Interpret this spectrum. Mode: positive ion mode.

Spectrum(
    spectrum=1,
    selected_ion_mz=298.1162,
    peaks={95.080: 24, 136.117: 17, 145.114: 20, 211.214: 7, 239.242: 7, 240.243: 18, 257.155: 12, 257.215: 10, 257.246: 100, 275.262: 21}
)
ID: The ion is C14H17N3NaO3+. Another ion of the same compound would help confirm this. Some main peaks are unassigned, so the spectrum may be mixed. Retention time: 1.9 min.

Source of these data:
Source: Staphylococcus aureus
Instrument: maXis
Preparation in this study: Extraction with 50/50 ethyl acetate/methanol, cleanup on Oasis HLB SPE cartridges (30 mg), LC-MS/MS on a maXis instrument.
Extract: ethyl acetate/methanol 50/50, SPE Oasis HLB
Clinical group: atopic dermatitis
Material: bacterial isolate extract
Title: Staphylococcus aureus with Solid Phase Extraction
